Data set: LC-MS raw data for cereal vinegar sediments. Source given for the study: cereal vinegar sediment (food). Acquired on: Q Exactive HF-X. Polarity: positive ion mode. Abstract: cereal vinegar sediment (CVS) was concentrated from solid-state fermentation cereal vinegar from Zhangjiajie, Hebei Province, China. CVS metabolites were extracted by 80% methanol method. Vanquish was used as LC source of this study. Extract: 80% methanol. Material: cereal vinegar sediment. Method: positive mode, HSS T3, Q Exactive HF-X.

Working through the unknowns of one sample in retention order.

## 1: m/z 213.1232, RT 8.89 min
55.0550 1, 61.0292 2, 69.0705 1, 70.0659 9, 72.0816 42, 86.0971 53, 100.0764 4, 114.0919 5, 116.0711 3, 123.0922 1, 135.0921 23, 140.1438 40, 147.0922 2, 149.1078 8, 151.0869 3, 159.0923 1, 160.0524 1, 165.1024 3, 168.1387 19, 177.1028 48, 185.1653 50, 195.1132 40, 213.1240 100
C10H17N2O3+; most likely C10H16N2O3 as [M+H]+. No structure assigned. This scan alone may not settle the call. Estimated probability 0.78.
Peak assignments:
  70.0659 = C4H8N+
  72.0816 = C4H10N+
  86.0971 = C5H12N+
  100.0764 = C5H10NO+
  114.0919 = C6H12NO+ (loss of C4H5NO2)
  116.0711 = C5H10NO2+ (loss of C5H7NO)
  135.0921 = C8H11N2+ (loss of C2H6O3)
  149.1078 = C9H13N2+ (loss of CH2O2 + H2O)
  151.0869 = C8H11N2O+ (loss of C2H6O2)
  165.1024 = C9H13N2O+ (loss of CH4O2)
  177.1028 = C10H13N2O+ (loss of 2 H2O)
  195.1132 = C10H15N2O2+ (loss of H2O)
  213.1240 = C10H17N2O3+ (precursor)

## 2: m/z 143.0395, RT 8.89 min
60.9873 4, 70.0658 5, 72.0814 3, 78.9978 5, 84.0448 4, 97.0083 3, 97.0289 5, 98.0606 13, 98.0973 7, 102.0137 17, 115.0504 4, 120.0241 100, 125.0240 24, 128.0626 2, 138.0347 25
Fragments with one fitting formula: 98.0606 C5H8NO+.

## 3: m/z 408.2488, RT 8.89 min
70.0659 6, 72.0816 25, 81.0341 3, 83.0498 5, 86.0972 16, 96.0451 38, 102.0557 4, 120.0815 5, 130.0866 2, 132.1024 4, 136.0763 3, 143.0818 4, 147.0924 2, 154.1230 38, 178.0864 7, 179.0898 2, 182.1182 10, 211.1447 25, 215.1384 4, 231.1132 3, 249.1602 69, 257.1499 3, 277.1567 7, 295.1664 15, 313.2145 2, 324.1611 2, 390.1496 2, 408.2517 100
C21H34N3O5+; most likely C21H33N3O5 as [M+H]+. No structure assigned. Estimated probability 0.82.
Peak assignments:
  70.0659 = C4H8N+
  72.0816 = C4H10N+
  81.0341 = C5H5O+
  83.0498 = C5H7O+
  86.0972 = C5H12N+
  96.0451 = C5H6NO+
  102.0557 = C4H8NO2+
  120.0815 = C8H10N+
  132.1024 = C6H14NO2+
  143.0818 = C6H11N2O2+
  154.1230 = C9H16NO+
  178.0864 = C10H12NO2+
  182.1182 = C10H16NO2+
  211.1447 = C11H19N2O2+
  231.1132 = C13H15N2O2+
  249.1602 = C14H21N2O2+
  277.1567 = C15H21N2O3+
  295.1664 = C15H23N2O4+
  408.2517 = C21H34N3O5+ (precursor)

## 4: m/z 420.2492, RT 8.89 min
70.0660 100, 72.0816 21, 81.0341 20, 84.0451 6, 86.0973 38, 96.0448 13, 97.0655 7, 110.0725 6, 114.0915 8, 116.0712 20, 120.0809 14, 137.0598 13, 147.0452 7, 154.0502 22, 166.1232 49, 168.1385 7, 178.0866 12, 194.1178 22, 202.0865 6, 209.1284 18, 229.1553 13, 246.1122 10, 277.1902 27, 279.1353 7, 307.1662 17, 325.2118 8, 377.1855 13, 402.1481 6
Fragments with one fitting formula: 166.1232 C10H16NO+, 154.0502 C7H8NO3+, 120.0809 C8H10N+, 116.0712 C5H10NO2+, 114.0915 C6H12NO+, 97.0655 C6H9O+, 96.0448 C5H6NO+, 84.0451 C4H6NO+, 81.0341 C5H5O+, 72.0816 C4H10N+.

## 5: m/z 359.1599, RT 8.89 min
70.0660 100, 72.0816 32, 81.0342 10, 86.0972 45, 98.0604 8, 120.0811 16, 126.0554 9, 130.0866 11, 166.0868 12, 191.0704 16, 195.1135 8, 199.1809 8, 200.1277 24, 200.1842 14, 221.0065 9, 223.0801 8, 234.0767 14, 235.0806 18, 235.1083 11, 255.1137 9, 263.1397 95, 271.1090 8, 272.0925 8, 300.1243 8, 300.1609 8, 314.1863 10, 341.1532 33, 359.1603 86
Fragments with one fitting formula: 130.0866 C6H12NO2+, 126.0554 C6H8NO2+, 120.0811 C8H10N+, 98.0604 C5H8NO+, 86.0972 C5H12N+, 81.0342 C5H5O+, 72.0816 C4H10N+. Possible markers: 120.0811 (phenylalanine immonium), 86.0972 (leucine or isoleucine immonium).

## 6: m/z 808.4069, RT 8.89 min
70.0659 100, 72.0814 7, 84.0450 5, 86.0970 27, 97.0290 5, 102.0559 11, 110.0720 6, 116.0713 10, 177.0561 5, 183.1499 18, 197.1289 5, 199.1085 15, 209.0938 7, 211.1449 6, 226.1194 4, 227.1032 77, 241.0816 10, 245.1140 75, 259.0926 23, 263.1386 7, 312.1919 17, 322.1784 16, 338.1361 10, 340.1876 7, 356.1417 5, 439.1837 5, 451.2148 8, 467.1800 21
C37H58N7O13+; most likely C37H57N7O13 as [M+H]+. No structure assigned. Estimated probability 0.87.
Peak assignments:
  70.0659 = C4H8N+
  72.0814 = C4H10N+
  84.0450 = C4H6NO+
  86.0970 = C5H12N+
  97.0290 = C5H5O2+
  102.0559 = C4H8NO2+
  110.0720 = C5H8N3+
  116.0713 = C5H10NO2+
  177.0561 = C10H9O3+
  183.1499 = C10H19N2O+
  197.1289 = C10H17N2O2+
  199.1085 = C9H15N2O3+
  209.0938 = C10H13N2O3+
  211.1449 = C11H19N2O2+
  226.1194 = C10H16N3O3+
  227.1032 = C10H15N2O4+
  241.0816 = C8H11N5O4+•
  245.1140 = C10H17N2O5+
  312.1919 = C13H24N6O3+•
  338.1361 = C15H20N3O6+
  340.1876 = C16H26N3O5+
  467.1800 = C20H27N4O9+

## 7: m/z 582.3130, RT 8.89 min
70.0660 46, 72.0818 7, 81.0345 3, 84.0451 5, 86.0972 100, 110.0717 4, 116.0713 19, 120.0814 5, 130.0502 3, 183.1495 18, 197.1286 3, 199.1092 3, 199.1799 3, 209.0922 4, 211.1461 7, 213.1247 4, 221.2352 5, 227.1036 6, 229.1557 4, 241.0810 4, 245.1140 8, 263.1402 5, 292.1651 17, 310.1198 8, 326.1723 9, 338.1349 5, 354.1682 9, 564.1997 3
C27H44N5O9+; most likely C27H43N5O9 as [M+H]+. No structure assigned. Estimated probability 0.88.
Peak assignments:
  70.0660 = C4H8N+
  72.0818 = C4H10N+
  84.0451 = C4H6NO+
  86.0972 = C5H12N+
  116.0713 = C5H10NO2+
  120.0814 = C8H10N+
  183.1495 = C10H19N2O+
  227.1036 = C10H15N2O4+
  245.1140 = C10H17N2O5+
  263.1402 = C14H19N2O3+
  310.1198 = C17H16N3O3+
  326.1723 = C15H24N3O5+
  354.1682 = C16H24N3O6+

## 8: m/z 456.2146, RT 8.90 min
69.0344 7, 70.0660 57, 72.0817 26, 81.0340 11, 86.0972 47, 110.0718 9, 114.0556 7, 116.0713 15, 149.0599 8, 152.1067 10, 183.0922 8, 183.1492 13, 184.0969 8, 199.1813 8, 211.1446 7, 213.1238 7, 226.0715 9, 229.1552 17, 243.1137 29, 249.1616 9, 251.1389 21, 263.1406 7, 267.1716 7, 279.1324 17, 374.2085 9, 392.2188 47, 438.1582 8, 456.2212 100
Fragments with one fitting formula: 116.0713 C5H10NO2+, 114.0556 C5H8NO2+, 110.0718 C5H8N3+, 86.0972 C5H12N+, 81.0340 C5H5O+. Possible markers: 110.0718 (histidine immonium), 86.0972 (leucine or isoleucine immonium).

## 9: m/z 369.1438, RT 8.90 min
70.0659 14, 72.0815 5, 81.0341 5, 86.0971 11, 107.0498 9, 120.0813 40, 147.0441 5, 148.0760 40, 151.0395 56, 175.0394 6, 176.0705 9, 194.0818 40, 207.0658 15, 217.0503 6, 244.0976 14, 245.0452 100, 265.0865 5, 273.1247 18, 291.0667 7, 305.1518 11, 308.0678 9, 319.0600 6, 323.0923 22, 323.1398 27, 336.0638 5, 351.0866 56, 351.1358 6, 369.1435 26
Losses from the precursor: CH2O2 to 323.1398. Fragments with one fitting formula: 120.0813 C8H10N+, 107.0498 C7H7O+, 86.0971 C5H12N+, 81.0341 C5H5O+, 70.0659 C4H8N+. Possible markers: 120.0813 (phenylalanine immonium).

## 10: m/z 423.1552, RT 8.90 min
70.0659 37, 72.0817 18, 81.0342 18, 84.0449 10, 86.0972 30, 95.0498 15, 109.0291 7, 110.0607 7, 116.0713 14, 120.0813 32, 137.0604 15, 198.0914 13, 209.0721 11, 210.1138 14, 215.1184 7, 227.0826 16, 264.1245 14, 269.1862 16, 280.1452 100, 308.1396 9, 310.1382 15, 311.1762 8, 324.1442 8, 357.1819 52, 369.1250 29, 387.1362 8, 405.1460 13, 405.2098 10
Losses from the precursor: H2O to 405.1460, 3 H2O to 369.1250. Fragments with one fitting formula: 137.0604 C8H9O2+, 120.0813 C8H10N+, 116.0713 C5H10NO2+, 110.0607 C6H8NO+, 109.0291 C6H5O2+, 95.0498 C6H7O+, 86.0972 C5H12N+, 84.0449 C4H6NO+, 81.0342 C5H5O+, 70.0659 C4H8N+. Possible markers: 120.0813 (phenylalanine immonium), 86.0972 (leucine or isoleucine immonium), 70.0659 (proline immonium).

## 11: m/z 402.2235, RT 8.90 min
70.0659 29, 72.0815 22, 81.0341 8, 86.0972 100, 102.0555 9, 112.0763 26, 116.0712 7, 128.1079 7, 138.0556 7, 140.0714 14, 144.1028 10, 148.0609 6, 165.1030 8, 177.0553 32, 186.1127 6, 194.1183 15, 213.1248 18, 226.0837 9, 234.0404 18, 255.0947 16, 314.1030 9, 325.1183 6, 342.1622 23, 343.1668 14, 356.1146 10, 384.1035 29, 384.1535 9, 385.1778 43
Fragments with one fitting formula: 165.1030 C9H13N2O+, 148.0609 C5H10NO4+, 144.1028 C7H14NO2+, 140.0714 C7H10NO2+, 138.0556 C7H8NO2+, 128.1079 C7H14NO+, 116.0712 C5H10NO2+, 112.0763 C6H10NO+, 102.0555 C4H8NO2+, 86.0972 C5H12N+, 81.0341 C5H5O+, 72.0815 C4H10N+, 70.0659 C4H8N+. Possible markers: 86.0972 (leucine or isoleucine immonium), 70.0659 (proline immonium).

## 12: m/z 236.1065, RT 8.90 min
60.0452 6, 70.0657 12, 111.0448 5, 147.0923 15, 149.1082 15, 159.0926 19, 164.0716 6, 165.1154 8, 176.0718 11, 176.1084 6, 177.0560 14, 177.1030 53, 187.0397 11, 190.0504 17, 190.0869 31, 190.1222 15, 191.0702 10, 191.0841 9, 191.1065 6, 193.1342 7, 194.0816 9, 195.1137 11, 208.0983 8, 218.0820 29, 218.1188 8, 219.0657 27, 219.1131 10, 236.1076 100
Fragments with one fitting formula: 159.0926 C10H11N2+, 70.0657 C4H8N+, 60.0452 C2H6NO+. Possible markers: 159.0926 (tryptophan immonium), 70.0657 (proline immonium).

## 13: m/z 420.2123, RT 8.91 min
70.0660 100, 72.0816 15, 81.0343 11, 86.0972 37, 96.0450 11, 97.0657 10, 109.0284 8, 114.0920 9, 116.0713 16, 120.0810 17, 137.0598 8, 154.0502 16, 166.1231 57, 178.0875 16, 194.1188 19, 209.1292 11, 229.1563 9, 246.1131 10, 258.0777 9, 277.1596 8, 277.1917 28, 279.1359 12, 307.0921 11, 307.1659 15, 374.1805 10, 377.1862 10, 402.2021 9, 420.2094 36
Ion formula probably C21H30N3O6+. Estimated probability 0.53.
Peak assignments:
  70.0660 = C4H8N+
  72.0816 = C4H10N+
  81.0343 = C5H5O+
  86.0972 = C5H12N+
  96.0450 = C5H6NO+
  97.0657 = C6H9O+
  109.0284 = C6H5O2+
  114.0920 = C6H12NO+
  116.0713 = C5H10NO2+
  120.0810 = C8H10N+
  137.0598 = C8H9O2+
  154.0502 = C7H8NO3+
  166.1231 = C10H16NO+
  178.0875 = C10H12NO2+
  194.1188 = C11H16NO2+
  209.1292 = C11H17N2O2+
  229.1563 = C11H21N2O3+
  246.1131 = C14H16NO3+
  258.0777 = C14H12NO4+
  277.1596 = C20H21O+
  277.1917 = C16H25N2O2+
  279.1359 = C14H19N2O4+
  307.1659 = C16H23N2O4+

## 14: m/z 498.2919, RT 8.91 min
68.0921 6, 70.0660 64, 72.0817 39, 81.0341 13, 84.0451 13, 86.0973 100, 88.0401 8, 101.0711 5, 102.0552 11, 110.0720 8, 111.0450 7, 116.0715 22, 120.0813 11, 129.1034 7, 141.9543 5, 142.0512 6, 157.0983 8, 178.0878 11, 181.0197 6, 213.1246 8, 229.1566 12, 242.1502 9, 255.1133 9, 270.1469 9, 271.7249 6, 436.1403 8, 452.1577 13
Ion formula probably C23H40N5O7+. Another ion of the same compound would help confirm this. Estimated probability 0.86.
Peak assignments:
  70.0660 = C4H8N+
  72.0817 = C4H10N+
  81.0341 = C5H5O+
  84.0451 = C4H6NO+
  86.0973 = C5H12N+
  88.0401 = C3H6NO2+
  101.0711 = C4H9N2O+
  102.0552 = C4H8NO2+
  110.0720 = C5H8N3+
  111.0450 = C6H7O2+
  116.0715 = C5H10NO2+
  120.0813 = C8H10N+
  129.1034 = C6H13N2O+
  142.0512 = C6H8NO3+
  157.0983 = C7H13N2O2+
  178.0878 = C10H12NO2+
  213.1246 = C10H17N2O3+
  229.1566 = C11H21N2O3+
  242.1502 = C11H20N3O3+
  255.1133 = C15H15N2O2+
  270.1469 = C12H20N3O4+

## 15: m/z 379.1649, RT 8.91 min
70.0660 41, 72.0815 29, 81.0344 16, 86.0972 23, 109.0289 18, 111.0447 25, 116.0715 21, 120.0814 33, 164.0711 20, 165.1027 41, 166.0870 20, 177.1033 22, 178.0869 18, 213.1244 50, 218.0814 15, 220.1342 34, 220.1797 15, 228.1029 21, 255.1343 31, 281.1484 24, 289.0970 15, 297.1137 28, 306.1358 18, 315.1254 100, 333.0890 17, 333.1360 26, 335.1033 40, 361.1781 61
Fragments with one fitting formula: 166.0870 C9H12NO2+, 165.1027 C9H13N2O+, 120.0814 C8H10N+, 116.0715 C5H10NO2+, 111.0447 C6H7O2+, 109.0289 C6H5O2+, 86.0972 C5H12N+, 81.0344 C5H5O+, 72.0815 C4H10N+, 70.0660 C4H8N+. Possible markers: 120.0814 (phenylalanine immonium), 86.0972 (leucine or isoleucine immonium), 70.0660 (proline immonium).

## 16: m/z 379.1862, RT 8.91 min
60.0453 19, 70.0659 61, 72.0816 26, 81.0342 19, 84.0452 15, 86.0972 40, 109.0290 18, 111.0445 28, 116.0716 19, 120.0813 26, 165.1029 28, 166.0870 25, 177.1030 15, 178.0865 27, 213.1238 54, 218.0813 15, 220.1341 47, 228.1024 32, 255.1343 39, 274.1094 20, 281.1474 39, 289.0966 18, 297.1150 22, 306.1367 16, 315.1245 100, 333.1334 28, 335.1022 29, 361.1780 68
Ion formula probably C19H27N2O6+. This scan alone may not settle the call. Estimated probability 0.71.
Peak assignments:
  60.0453 = C2H6NO+
  70.0659 = C4H8N+
  72.0816 = C4H10N+
  81.0342 = C5H5O+
  84.0452 = C4H6NO+
  86.0972 = C5H12N+
  109.0290 = C6H5O2+
  111.0445 = C6H7O2+
  116.0716 = C5H10NO2+
  120.0813 = C8H10N+
  165.1029 = C9H13N2O+
  166.0870 = C9H12NO2+
  177.1030 = C10H13N2O+
  178.0865 = C10H12NO2+
  213.1238 = C10H17N2O3+
  218.0813 = C12H12NO3+
  220.1341 = C13H18NO2+
  228.1024 = C14H14NO2+
  255.1343 = C12H19N2O4+
  274.1094 = C15H16NO4+
  289.0966 = C15H15NO5+•
  306.1367 = C19H18N2O2+•
  315.1245 = C18H19O5+ (loss of CH8N2O)
  361.1780 = C19H25N2O5+ (loss of H2O)

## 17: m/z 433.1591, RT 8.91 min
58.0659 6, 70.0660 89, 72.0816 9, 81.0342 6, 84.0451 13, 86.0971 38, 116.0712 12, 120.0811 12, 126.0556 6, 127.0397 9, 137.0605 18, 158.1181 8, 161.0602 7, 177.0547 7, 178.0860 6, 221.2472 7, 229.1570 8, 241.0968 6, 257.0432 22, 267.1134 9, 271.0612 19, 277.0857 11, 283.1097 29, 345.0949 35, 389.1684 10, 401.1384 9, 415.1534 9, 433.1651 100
Fragments with one fitting formula: 158.1181 C8H16NO2+, 137.0605 C8H9O2+, 127.0397 C6H7O3+, 126.0556 C6H8NO2+, 120.0811 C8H10N+, 116.0712 C5H10NO2+, 86.0971 C5H12N+, 84.0451 C4H6NO+, 81.0342 C5H5O+, 72.0816 C4H10N+. Possible markers: 86.0971 (leucine or isoleucine immonium).

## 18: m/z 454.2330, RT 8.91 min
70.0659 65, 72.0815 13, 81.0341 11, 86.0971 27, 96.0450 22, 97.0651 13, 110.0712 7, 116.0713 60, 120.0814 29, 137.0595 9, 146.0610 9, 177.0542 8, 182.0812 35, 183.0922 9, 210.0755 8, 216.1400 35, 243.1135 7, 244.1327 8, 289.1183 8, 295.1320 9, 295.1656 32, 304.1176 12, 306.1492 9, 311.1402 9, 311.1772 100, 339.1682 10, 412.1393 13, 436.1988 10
Fragments with one fitting formula: 120.0814 C8H10N+, 116.0713 C5H10NO2+, 110.0712 C5H8N3+, 97.0651 C6H9O+, 96.0450 C5H6NO+, 86.0971 C5H12N+, 81.0341 C5H5O+, 72.0815 C4H10N+, 70.0659 C4H8N+. Possible markers: 120.0814 (phenylalanine immonium), 86.0971 (leucine or isoleucine immonium), 70.0659 (proline immonium).

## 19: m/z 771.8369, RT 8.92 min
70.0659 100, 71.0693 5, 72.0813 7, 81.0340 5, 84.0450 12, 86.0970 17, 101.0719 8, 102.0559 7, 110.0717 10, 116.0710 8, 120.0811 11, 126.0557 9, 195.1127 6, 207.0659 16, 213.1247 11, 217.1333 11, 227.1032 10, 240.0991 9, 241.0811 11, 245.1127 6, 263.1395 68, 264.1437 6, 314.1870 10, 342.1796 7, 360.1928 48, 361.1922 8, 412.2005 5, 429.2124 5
Fragments with one fitting formula: 126.0557 C6H8NO2+, 120.0811 C8H10N+, 116.0710 C5H10NO2+, 110.0717 C5H8N3+, 102.0559 C4H8NO2+, 86.0970 C5H12N+, 84.0450 C4H6NO+, 81.0340 C5H5O+, 72.0813 C4H10N+, 70.0659 C4H8N+. Possible markers: 86.0970 (leucine or isoleucine immonium), 70.0659 (proline immonium).
